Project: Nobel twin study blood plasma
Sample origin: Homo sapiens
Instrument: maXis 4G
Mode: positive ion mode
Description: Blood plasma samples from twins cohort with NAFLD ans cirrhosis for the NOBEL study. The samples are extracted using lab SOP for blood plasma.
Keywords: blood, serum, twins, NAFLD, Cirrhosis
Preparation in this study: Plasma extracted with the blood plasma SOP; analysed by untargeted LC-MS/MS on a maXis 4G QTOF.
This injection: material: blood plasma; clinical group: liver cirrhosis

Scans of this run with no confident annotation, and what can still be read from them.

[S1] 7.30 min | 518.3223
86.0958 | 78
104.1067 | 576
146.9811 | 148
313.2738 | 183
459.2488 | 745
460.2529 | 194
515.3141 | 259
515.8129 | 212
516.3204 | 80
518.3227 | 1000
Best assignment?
Tentatively the lipid LPC 16:0 (C24H50NO7P, [M+Na]+).
Fragment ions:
- 86.0958 C5H12N+
- 104.1067 C5H14NO+
- 146.9811 C2H5NaO4P+
- 313.2738 C19H37O3+
- 459.2488 C21H41NaO7P+ (loss of C3H9N)

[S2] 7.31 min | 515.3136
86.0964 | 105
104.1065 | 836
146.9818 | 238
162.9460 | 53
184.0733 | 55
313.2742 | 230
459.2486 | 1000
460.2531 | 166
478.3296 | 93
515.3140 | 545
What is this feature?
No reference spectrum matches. Formula: undetermined. Fragments with one fitting formula: 104.1065 C5H14NO+, 86.0964 C5H12N+. Often a marker: 104.1065 (choline); isomers are possible.

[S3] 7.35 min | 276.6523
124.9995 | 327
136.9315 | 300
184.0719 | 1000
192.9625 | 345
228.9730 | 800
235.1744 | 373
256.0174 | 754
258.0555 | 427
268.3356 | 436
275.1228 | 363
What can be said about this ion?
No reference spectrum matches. Formula: undetermined.

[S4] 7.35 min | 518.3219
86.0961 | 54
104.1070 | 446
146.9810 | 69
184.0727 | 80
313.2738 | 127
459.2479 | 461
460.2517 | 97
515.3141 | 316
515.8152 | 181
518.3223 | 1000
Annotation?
Tentatively the lipid LPC 16:0 (C24H50NO7P, [M+Na]+).
Fragment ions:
- 86.0961 C5H12N+
- 104.1070 C5H14NO+
- 146.9810 C2H5NaO4P+
- 313.2738 C19H37O3+
- 459.2479 C21H41NaO7P+ (loss of C3H9N)
- 518.3223 precursor

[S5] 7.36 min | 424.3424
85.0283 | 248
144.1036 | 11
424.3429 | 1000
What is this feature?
Composition C25H46NO4+; not identified further. A better scan would help confirm this.
Fragment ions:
- 85.0283 C4H5O2+
- 424.3429 precursor

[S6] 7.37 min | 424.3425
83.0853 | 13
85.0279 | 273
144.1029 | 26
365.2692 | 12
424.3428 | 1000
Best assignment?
Composition C25H46NO4+; not identified further. A better scan would help confirm this.
Fragment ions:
- 83.0853 C6H11+
- 85.0279 C4H5O2+
- 365.2692 C22H37O4+ (loss of C3H9N)
- 424.3428 precursor

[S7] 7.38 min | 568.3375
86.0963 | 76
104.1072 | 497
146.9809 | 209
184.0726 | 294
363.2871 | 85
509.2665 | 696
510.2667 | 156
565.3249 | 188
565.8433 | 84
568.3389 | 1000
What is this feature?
Tentative composition C28H52NNaO7P+. Class: Glycerophospholipids. A better scan would help confirm this.
Fragment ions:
- 86.0963 C5H12N+
- 104.1072 C5H14NO+
- 146.9809 C2H5NaO4P+
- 363.2871 C21H40NaO3+

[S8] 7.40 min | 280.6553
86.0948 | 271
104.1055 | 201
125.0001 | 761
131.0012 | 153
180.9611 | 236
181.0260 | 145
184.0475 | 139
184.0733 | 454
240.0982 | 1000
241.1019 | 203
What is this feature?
Likely inorganic or metal-containing ion. A better scan would help confirm this.

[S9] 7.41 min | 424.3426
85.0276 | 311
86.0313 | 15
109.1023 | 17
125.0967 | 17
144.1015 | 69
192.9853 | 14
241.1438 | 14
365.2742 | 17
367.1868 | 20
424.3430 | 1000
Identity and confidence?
Ion C25H46NO4+, likely [M]+ of C25H46NO4; structure open. Class: Fatty Acyls.
Fragment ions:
- 85.0276 C4H5O2+
- 125.0967 C8H13O+
- 144.1015 C7H14NO2+
- 241.1438 C13H21O4+
- 424.3430 precursor

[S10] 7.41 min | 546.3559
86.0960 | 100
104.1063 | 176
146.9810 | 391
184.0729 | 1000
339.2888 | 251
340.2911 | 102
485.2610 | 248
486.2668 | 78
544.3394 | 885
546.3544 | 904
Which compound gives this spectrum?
Ion C28H53NO7P+, likely [M+H]+ of C28H52NO7P; structure open.

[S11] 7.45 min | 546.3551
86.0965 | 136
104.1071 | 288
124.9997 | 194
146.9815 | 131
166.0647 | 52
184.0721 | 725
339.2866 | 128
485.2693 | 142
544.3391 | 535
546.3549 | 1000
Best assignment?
Tentatively the lipid LPC 20:3 (C28H52NO7P, [M+H]+).
Fragment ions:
- 86.0965 C5H12N+
- 104.1071 C5H14NO+
- 124.9997 C2H6O4P+
- 166.0647 C12H8N+
- 184.0721 C9H12O4+•
- 546.3549 precursor

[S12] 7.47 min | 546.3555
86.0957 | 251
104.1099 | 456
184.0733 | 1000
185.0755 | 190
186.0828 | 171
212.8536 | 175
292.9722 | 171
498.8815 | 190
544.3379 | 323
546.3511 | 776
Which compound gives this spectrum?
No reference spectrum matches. Formula: undetermined. Fragments with one fitting formula: 86.0957 C5H12N+.

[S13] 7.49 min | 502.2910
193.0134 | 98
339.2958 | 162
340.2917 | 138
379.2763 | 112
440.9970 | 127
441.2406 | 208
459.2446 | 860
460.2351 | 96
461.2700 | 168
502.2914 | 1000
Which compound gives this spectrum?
Tentative composition C23H46NNaO7P+.

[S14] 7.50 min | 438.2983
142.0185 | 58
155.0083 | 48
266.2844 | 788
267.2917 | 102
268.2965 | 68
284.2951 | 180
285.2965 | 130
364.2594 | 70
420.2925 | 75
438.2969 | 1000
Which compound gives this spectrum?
Tentatively the lipid LPE O-16:1 (C21H44NO6P, [M+H]+). A better scan would help confirm this.
Fragment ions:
- 266.2844 C18H36N+
- 284.2951 C18H38NO+
- 364.2594 C18H39NO4P+ (loss of C3H6O2)
- 438.2969 precursor

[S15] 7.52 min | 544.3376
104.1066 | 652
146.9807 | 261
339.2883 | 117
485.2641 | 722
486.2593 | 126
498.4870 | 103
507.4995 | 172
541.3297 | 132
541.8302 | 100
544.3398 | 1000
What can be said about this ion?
Probably LPC 18:1, C26H52NO7P, as [M+Na]+.
Fragment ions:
- 104.1066 C5H14NO+
- 485.2641 C23H43NaO7P+ (loss of C3H9N)
- 486.2593 C22H42NNaO7P+ (loss of C4H10)
- 544.3398 precursor

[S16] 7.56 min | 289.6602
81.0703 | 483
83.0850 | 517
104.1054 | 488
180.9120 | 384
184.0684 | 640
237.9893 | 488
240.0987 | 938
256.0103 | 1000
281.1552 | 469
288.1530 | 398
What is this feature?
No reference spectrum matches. Formula: undetermined. Fragments with one fitting formula: 83.0850 C6H11+, 81.0703 C6H9+.

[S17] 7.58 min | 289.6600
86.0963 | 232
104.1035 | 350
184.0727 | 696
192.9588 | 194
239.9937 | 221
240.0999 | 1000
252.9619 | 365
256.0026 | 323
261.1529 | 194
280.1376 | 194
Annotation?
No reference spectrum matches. Formula: undetermined. Fragments with one fitting formula: 86.0963 C5H12N+.

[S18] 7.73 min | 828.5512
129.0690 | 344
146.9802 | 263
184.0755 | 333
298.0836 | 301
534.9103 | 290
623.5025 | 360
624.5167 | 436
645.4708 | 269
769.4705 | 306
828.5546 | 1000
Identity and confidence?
Tentative composition C48H79NO8P+. A better scan would help confirm this.

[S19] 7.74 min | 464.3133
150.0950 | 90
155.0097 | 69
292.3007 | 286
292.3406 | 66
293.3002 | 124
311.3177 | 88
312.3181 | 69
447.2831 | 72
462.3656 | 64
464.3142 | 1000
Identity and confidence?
Composition C23H47NO6P+; not identified further. A better scan would help confirm this.

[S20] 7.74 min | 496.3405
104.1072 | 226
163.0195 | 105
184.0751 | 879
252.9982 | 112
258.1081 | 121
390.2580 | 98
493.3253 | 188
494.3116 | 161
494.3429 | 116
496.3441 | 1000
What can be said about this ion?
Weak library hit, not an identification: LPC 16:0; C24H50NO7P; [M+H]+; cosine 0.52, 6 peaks. Formula: undetermined. Fragments with one fitting formula: 104.1072 C5H14NO+. Often a marker: 104.1072 (choline); isomers are possible.

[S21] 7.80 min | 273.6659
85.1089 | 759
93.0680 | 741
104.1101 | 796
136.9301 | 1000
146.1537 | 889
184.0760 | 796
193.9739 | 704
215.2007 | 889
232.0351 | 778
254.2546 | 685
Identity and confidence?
Likely inorganic or metal-containing ion. A better scan would help confirm this.

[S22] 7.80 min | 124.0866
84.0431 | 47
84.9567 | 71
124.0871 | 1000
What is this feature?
Tentative composition C6H10N3+. A better scan would help confirm this.

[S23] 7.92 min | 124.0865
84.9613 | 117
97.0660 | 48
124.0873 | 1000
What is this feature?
Tentative composition C6H10N3+. A better scan would help confirm this.

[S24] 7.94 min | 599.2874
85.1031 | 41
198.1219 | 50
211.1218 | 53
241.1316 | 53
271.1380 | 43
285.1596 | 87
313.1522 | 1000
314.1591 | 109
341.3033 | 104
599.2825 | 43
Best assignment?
[M+H]+ of C34H38N4O6; a weak lead is C=CC1=C(C)C(=Cc2[nH]c(Cc3[nH]c(C=C4NC(=O)C(C=C)=C4C)c(C)c3CCC(=O)OC)c(CCC(=O)O)c2C)NC1=O or something close to it. Class: Tetrapyrroles and derivatives.
Ranked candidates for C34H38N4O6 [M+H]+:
- C=CC1=C(C)C(=Cc2[nH]c(Cc3[nH]c(C=C4NC(=O)C(C)=C4C=C)c(C)c3CCC(=O)O)c(CCC(=O)OC)c2C)NC1=O (0.15)
- C=CC1=C(C)C(=O)NC1=Cc1[nH]c(C(C)c2[nH]c(C=C3NC(=O)C(C)=C3C=C)c(C)c2CCC(=O)O)c(CCC(=O)O)c1C (0.09)
- C=CC1=C(C)C(=Cc2[nH]c(Cc3[nH]c(C=C4NC(=O)C(C)=C4C=C)c(C)c3CCC(=O)OC)c(CCC(=O)O)c2C)NC1=O (0.07)
- C=CC1=C(C)C(=O)NC1=Cc1[nH]c(Cc2[nH]c(C=C3NC(=O)C(C)=C3C=C)c(C)c2CCC(=O)OC)c(CCC(=O)O)c1C (0.06)
- C=CC1=C(C)C(=Cc2[nH]c(Cc3[nH]c(C=C4NC(=O)C(C=C)=C4C)c(C)c3CCC(=O)OC)c(CCC(=O)O)c2C)NC1=O (0.04)
- other (0.59)
Fragment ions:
- 285.1596 C17H21N2O2+
- 313.1522 C15H23NO6+•
- 314.1591 C15H24NO6+
- 599.2825 precursor

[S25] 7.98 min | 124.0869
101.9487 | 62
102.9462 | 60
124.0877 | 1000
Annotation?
Tentative composition C6H10N3+. A better scan would help confirm this.

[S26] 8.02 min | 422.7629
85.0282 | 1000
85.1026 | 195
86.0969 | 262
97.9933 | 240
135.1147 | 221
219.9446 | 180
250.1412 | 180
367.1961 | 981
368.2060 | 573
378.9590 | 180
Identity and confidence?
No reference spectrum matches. Formula: undetermined. Fragments with one fitting formula: 86.0969 C5H12N+, 85.0282 C4H5O2+. Often a marker: 86.0969 (leucine or isoleucine immonium); isomers are possible.

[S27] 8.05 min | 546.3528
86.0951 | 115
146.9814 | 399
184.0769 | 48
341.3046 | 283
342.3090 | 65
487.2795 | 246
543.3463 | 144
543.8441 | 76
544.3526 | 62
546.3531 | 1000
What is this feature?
Probably LPC 18:0, C26H54NO7P, as [M+Na]+.
Fragment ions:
- 146.9814 C2H5NaO4P+
- 341.3046 C21H41O3+
- 487.2795 C23H45NaO7P+ (loss of C3H9N)
- 546.3531 precursor

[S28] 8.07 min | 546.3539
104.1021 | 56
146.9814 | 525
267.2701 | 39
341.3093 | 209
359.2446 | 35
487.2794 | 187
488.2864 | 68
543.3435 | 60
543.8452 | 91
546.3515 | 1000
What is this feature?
Probably LPC 18:0, C26H54NO7P, as [M+Na]+.
Fragment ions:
- 146.9814 C2H5NaO4P+
- 487.2794 C23H45NaO7P+ (loss of C3H9N)
- 546.3515 precursor

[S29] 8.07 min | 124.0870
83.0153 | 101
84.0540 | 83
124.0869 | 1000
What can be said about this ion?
Tentative composition C6H10N3+. A better scan would help confirm this.

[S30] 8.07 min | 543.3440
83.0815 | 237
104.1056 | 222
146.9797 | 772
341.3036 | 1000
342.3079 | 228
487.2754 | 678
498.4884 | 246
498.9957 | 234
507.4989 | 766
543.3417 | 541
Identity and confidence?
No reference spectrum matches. Formula: undetermined.

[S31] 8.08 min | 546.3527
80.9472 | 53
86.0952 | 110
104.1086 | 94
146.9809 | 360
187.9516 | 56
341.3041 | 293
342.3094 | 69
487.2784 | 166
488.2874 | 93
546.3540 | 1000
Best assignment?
Tentatively the lipid LPC 18:0 (C26H54NO7P, [M+Na]+).

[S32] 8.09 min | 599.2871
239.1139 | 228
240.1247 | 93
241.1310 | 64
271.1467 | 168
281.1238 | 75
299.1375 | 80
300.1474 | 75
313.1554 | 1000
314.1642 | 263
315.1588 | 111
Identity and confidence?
Tentative composition C34H39N4O6+. Class: Tetrapyrroles and derivatives.
Fragment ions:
- 239.1139 C10H15N4O3+
- 281.1238 C12H17N4O4+
- 313.1554 C18H21N2O3+
- 314.1642 C21H20N3+
- 315.1588 C19H23O4+

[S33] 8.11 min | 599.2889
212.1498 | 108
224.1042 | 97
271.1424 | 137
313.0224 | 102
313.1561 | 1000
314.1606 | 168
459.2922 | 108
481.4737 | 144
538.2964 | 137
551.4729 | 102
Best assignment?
Ion C34H39N4O6+, likely [M+H]+ of C34H38N4O6; structure open. Class: Tetrapyrroles and derivatives. A better scan would help confirm this.
Ranked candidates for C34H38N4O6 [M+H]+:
- C=CC1=C(C)C(=Cc2[nH]c(Cc3[nH]c(C=C4NC(=O)C(C)=C4C=C)c(C)c3CCC(=O)O)c(CCC(=O)OC)c2C)NC1=O (0.14)
- C=CC1=C(C)C(=O)NC1=Cc1[nH]c(C(C)c2[nH]c(C=C3NC(=O)C(C)=C3C=C)c(C)c2CCC(=O)O)c(CCC(=O)O)c1C (0.08)
- C=CC1=C(C)C(=Cc2[nH]c(Cc3[nH]c(C=C4NC(=O)C(C)=C4C=C)c(C)c3CCC(=O)OC)c(CCC(=O)O)c2C)NC1=O (0.06)
- C=CC1=C(C)C(=O)NC1=Cc1[nH]c(Cc2[nH]c(C=C3NC(=O)C(C)=C3C=C)c(C)c2CCC(=O)OC)c(CCC(=O)O)c1C (0.04)
- other (0.68)
Fragment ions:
- 271.1424 C13H21NO5+•
- 313.1561 C21H19N3+•

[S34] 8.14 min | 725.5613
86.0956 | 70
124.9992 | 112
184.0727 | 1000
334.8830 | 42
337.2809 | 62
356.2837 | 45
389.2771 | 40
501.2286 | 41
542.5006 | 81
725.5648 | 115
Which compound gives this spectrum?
Tentatively the lipid SM 36:4;O2 (C41H77N2O6P, [M+H]+). A better scan would help confirm this.
Fragment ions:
- 86.0956 C5H12N+
- 124.9992 C2H6O4P+
- 184.0727 C5H15NO4P+
- 725.5648 precursor
